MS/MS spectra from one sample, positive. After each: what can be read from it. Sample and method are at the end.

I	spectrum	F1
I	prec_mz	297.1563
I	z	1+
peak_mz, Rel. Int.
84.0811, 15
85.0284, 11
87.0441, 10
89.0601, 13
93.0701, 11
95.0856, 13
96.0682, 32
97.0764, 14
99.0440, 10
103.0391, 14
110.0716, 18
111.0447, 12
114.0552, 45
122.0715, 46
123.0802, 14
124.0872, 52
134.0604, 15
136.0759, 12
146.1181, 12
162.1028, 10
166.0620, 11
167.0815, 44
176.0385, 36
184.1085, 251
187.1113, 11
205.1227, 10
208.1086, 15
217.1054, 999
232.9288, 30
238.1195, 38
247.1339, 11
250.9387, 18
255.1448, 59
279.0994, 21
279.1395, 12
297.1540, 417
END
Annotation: Candidate ion formulas, none certain: C13H21N4O4+, score 0.48. Small ions: 124.0872 C6H10N3+. tR 1.0 min.

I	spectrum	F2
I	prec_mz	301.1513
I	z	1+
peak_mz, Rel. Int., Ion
84.0810, 23, 
85.0287, 25, 
87.0442, 13, 
88.0396, 12, 
89.0598, 33, 
96.0446, 15, 
104.0709, 21, 
114.0554, 13, 
114.0663, 14, 
116.0708, 26, 
123.0550, 38, 
128.0708, 97, C6H10NO2+ (loss of C6H11N3O3)
130.0868, 15, 
131.0816, 77, C5H11N2O2+ (loss of C7H10N2O3)
133.0864, 15, 
133.1014, 14, 
137.0346, 18, 
141.0662, 21, 
145.0974, 176, C6H13N2O2+ (loss of C6H8N2O3)
153.0656, 14, 
155.0817, 70, C7H11N2O2+ (loss of C5H10N2O3)
169.0435, 46, 
169.0615, 17, 
172.1084, 17, 
198.0882, 14, 
198.1248, 12, 
226.1194, 20, 
237.0883, 12, 
237.1272, 14, 
241.1207, 18, 
255.1368, 24, 
258.1454, 999, C11H20N3O4+ (loss of HNCO)
283.1317, 39, 
283.1688, 22, 
284.1798, 15, 
301.1475, 212, 
END
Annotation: Ion formula probably C12H21N4O5+. Class: Carboxylic acids and derivatives. tR 1.0 min.

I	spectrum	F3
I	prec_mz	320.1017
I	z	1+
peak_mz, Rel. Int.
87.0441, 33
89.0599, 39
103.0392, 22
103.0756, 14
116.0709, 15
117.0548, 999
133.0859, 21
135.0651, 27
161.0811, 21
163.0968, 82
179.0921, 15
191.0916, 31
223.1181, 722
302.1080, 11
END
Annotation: Candidate ion formulas, none certain: C9H22NO9S+, score 0.85. If C9H22NO9S+: peaks explained: 223.1181 C9H19O6+, 163.0968 C7H15O4+, 117.0548 C5H9O3+. tR 2.2 min.

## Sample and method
Source given for the study: environmental samples
Instrument: Q Exactive
Material: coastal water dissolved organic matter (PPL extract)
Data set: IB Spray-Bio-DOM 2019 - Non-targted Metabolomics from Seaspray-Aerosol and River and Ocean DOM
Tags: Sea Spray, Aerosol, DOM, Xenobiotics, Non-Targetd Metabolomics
